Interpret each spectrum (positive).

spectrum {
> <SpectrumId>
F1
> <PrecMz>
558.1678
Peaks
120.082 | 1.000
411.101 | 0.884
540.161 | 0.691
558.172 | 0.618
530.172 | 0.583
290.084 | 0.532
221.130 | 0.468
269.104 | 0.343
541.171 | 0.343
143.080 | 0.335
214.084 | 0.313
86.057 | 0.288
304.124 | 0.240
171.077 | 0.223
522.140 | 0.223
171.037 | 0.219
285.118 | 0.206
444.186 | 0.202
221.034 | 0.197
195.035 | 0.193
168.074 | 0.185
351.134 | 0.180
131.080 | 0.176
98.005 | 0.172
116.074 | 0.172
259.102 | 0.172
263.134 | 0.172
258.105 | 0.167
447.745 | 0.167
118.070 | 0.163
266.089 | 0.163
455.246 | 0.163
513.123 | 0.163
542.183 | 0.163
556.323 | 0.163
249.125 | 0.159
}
Ion formula C22H32N5O8S2+; adduct and structure open. A better scan would help confirm this. Estimated probability 0.90. Retention time: 2.2 min.

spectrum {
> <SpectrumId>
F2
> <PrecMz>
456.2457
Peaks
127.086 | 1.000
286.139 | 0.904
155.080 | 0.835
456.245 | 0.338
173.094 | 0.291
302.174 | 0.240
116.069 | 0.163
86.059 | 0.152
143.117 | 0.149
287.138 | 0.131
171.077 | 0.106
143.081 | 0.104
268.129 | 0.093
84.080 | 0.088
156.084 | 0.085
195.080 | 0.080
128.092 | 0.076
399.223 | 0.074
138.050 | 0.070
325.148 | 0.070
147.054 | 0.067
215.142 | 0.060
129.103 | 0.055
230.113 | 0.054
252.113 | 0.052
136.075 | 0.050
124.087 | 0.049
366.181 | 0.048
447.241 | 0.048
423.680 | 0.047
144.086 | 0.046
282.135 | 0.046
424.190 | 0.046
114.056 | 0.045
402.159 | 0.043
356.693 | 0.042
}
Ion C20H34N5O7+, likely [M+H]+ of C20H33N5O7; structure open. Class: Polypeptides. A better scan would help confirm this. Estimated probability 0.88. Retention time: 2.2 min.

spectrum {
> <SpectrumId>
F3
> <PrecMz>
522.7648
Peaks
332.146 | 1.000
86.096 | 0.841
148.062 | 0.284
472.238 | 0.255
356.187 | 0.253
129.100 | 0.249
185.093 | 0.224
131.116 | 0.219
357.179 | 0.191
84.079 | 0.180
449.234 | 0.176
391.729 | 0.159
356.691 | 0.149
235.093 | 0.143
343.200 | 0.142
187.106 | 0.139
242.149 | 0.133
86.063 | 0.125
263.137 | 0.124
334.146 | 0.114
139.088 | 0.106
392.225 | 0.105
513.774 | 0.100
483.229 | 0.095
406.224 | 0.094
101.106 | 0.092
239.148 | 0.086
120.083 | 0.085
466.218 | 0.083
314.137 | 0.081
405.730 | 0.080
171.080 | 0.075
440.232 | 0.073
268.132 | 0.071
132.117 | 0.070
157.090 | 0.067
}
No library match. No formula scored well. Fragments with one fitting formula: 101.106 C5H13N2+, 86.096 C5H12N+. Commonly read as 86.096 (leucine or isoleucine immonium), though other structures fit. Retention time: 2.1 min.

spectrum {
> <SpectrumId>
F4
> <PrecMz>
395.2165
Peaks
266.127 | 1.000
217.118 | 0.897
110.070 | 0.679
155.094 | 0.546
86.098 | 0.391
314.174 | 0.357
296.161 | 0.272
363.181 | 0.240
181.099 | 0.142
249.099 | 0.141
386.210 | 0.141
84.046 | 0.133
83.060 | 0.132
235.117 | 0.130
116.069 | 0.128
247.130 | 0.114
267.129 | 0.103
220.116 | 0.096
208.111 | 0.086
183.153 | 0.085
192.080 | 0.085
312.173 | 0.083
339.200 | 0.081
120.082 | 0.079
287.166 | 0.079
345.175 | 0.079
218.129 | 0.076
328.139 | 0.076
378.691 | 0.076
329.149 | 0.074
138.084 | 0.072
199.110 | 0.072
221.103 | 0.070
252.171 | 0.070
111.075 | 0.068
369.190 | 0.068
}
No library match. Formula candidates: C19H28N6NaO2+ (80% of fragment height). Fragments with one fitting formula: 83.060 C4H7N2+. Retention time: 2.2 min.

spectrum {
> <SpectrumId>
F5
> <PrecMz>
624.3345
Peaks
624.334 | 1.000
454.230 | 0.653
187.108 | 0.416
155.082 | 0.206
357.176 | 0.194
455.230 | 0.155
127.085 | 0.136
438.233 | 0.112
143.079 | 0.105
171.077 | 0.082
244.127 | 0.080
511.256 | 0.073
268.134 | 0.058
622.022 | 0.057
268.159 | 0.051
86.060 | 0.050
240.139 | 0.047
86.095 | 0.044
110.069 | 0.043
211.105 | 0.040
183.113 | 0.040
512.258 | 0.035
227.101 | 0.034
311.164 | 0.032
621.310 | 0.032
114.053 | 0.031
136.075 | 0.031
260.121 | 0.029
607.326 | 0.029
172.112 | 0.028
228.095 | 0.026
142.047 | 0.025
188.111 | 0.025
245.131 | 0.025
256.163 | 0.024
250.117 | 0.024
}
Peaks explained: 357.176 C15H25N4O6+, 187.108 C8H15N2O3+, 155.082 C7H11N2O2+. Ion formula probably C28H46N7O9+. Estimated probability 0.71. Retention time: 2.3 min.

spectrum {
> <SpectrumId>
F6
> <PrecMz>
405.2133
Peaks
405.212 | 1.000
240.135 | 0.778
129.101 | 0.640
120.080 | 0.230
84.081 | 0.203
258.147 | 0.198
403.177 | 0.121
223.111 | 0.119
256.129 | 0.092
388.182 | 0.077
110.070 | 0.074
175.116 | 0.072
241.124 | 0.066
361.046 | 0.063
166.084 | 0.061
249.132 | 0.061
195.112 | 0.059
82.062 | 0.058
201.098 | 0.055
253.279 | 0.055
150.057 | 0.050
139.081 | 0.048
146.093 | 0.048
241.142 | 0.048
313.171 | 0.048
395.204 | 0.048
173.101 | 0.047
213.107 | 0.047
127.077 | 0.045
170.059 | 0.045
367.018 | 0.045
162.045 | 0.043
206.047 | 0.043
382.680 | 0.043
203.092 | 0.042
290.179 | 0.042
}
Main product ions: 258.147 C16H20NO2+, 129.101 C6H13N2O+, 120.080 C8H10N+, 84.081 C5H10N+. Ion formula probably C20H29N4O5+. Estimated probability 0.70. Retention time: 2.2 min.

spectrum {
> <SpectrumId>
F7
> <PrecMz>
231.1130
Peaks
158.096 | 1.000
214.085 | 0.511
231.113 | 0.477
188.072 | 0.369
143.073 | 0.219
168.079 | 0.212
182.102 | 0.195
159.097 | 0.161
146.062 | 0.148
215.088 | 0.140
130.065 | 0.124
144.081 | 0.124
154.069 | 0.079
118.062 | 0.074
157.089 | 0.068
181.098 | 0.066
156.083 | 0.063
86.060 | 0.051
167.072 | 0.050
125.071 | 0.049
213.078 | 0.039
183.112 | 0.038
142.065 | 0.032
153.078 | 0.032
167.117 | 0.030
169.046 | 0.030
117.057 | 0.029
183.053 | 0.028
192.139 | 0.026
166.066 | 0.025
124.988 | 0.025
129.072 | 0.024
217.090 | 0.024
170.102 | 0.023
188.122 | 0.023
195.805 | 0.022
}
[M+H]+ of C13H14N2O2, probably Tetrahydroharman-3-carboxylic acid, CC1NC(C(=O)O)Cc2c1[nH]c1ccccc21. Class: Harmala alkaloids. Estimated probability 0.71. Retention time: 2.2 min.
Possible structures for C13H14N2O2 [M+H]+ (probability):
Tetrahydroharman-3-carboxylic acid, CC1NC(C(=O)O)Cc2c1[nH]c1ccccc21 0.71
none of these 0.29

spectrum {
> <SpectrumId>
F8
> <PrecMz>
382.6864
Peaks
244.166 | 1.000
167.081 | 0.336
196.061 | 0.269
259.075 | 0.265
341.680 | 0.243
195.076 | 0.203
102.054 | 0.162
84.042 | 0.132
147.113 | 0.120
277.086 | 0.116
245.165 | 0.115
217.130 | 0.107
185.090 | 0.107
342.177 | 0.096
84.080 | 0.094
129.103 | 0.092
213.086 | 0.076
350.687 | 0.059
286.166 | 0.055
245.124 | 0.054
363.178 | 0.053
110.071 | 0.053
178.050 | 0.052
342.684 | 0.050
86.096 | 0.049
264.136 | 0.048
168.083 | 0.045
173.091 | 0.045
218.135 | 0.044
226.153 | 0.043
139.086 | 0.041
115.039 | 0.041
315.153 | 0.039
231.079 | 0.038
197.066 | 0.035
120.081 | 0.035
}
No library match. No formula scored well. Fragments with one fitting formula: 129.103 C6H13N2O+, 102.054 C4H8NO2+, 84.080 C5H10N+. Retention time: 2.2 min.

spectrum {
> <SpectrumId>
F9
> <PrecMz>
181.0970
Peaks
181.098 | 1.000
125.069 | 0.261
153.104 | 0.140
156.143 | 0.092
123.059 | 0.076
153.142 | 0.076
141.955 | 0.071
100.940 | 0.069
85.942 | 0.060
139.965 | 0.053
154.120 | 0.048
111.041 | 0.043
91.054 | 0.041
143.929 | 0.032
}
Ion formula probably C9H13N2O2+. Retention time: 2.2 min.

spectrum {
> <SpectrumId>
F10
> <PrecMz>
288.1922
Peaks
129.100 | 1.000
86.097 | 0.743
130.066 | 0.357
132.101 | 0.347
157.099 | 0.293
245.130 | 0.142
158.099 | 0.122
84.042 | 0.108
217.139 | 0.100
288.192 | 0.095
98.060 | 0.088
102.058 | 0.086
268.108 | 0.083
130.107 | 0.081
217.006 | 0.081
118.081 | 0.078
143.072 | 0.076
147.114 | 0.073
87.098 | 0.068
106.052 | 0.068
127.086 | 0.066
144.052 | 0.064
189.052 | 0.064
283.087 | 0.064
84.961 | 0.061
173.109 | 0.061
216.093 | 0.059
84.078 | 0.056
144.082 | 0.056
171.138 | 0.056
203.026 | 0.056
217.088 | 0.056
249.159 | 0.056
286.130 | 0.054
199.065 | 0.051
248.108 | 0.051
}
Ion formula C13H26N3O4+; adduct and structure open. A better scan would help confirm this. Retention time: 2.1 min.

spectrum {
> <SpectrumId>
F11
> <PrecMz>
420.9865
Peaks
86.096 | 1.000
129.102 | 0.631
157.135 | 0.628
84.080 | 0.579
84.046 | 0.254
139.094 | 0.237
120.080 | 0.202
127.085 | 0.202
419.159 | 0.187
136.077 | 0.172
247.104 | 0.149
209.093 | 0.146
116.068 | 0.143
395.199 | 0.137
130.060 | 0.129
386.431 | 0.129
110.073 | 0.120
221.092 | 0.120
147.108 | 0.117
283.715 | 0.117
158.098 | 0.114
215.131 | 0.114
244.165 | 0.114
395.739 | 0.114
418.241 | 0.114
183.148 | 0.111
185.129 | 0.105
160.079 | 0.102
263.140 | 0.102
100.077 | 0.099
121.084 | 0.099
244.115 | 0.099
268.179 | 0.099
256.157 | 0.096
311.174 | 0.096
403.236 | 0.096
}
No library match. No formula scored well. Fragments with one fitting formula: 120.080 C8H10N+, 86.096 C5H12N+, 84.080 C5H10N+. Commonly read as 120.080 (phenylalanine immonium), 86.096 (leucine or isoleucine immonium), 84.080 (lysine or pipecolate immonium), though other structures fit. Retention time: 2.3 min.

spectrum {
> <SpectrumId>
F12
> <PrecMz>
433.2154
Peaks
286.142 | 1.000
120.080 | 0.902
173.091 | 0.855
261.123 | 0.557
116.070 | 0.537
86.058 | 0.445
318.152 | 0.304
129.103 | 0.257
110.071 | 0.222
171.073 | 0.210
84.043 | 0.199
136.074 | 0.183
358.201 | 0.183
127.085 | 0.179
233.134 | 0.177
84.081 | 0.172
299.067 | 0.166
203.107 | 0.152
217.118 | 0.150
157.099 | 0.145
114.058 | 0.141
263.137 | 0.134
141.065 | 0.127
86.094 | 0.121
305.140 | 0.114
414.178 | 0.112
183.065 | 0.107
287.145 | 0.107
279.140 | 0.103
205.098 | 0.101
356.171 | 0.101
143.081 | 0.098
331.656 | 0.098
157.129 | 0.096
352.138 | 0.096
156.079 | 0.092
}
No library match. No formula scored well. Fragments with one fitting formula: 120.080 C8H10N+, 116.070 C5H10NO2+, 84.081 C5H10N+. Commonly read as 120.080 (phenylalanine immonium), 84.081 (lysine or pipecolate immonium), though other structures fit. Retention time: 2.3 min.

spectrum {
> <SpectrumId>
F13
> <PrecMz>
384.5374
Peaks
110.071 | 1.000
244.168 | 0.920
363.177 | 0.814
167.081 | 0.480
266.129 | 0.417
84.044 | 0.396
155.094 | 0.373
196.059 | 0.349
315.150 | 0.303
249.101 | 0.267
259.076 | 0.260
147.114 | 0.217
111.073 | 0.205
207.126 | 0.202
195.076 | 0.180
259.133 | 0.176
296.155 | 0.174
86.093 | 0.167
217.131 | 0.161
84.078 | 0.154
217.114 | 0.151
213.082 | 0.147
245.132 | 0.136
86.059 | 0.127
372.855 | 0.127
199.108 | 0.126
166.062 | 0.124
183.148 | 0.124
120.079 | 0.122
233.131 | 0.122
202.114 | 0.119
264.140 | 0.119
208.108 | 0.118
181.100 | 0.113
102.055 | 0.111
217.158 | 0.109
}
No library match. No formula scored well. Fragments with one fitting formula: 102.055 C4H8NO2+, 86.059 C4H8NO+, 84.044 C4H6NO+. Commonly read as 84.044 (glutamate or glutamine fragment), though other structures fit. Retention time: 2.2 min.

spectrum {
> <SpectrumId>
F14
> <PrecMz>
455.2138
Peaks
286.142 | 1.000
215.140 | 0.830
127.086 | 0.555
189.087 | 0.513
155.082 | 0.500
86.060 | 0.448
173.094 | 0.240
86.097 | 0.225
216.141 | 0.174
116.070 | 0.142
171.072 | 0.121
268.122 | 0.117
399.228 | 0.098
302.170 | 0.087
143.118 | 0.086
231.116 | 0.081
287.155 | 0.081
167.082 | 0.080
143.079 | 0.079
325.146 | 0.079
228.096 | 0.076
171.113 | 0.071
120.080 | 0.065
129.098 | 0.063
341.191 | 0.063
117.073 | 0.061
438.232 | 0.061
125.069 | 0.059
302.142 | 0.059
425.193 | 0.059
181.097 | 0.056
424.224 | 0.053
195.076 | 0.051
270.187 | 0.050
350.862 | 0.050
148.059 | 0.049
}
Ion formula probably C20H31N4O8+. A better scan would help confirm this. Estimated probability 0.77. Retention time: 2.2 min.

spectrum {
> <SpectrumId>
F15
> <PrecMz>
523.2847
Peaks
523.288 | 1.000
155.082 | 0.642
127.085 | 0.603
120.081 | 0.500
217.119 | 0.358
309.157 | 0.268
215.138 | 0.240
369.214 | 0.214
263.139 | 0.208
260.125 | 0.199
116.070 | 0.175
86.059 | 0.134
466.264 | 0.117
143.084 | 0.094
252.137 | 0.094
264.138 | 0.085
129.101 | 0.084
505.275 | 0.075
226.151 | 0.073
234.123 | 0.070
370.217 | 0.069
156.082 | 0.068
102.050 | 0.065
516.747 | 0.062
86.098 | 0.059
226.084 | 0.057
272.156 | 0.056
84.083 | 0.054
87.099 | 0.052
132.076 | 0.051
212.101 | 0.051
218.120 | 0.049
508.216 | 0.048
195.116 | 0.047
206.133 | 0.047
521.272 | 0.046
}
Ion C24H39N6O7+, likely [M+H]+ of C24H38N6O7; structure open. A better scan would help confirm this. Estimated probability 0.75. Retention time: 2.2 min.
Possible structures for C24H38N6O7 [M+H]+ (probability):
CC(C)C(NC(=O)C1CCCN1C(=O)CNC(=O)C1CCCN1C(=O)C1CCCN1C(=O)CN)C(=O)O (in silico) 0.10
none of these 0.90

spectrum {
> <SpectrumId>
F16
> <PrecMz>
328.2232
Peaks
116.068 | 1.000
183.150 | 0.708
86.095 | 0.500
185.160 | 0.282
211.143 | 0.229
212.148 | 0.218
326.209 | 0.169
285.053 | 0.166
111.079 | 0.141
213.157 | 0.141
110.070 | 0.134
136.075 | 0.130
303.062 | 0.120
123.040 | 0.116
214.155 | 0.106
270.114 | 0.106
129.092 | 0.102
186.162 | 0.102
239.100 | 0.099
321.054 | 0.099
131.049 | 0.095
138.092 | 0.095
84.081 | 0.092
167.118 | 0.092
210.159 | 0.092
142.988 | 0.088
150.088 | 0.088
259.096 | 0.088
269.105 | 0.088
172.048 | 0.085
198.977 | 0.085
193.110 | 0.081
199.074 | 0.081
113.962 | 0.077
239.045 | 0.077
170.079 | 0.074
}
Main product ions: 211.143 C11H19N2O2+, 183.150 C10H19N2O+, 110.070 C5H8N3+, 86.095 C5H12N+. Ion C16H30N3O4+, likely [M+H]+ of C16H29N3O4; structure open. Retention time: 2.1 min.

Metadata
Source given for the study: Homo sapiens
Mass spectrometer: maXis
Run details: material: culture supernatant; extract: SPE, 100% methanol elution; strain: Streptococcus parasanguinis F0449; setting: aerobic; method: C18 reverse phase, positive ESI, maXis Impact HD; medium: brain heart infusion broth
Study: HMP cultures full set
Tags: bacteria, cultures, gut
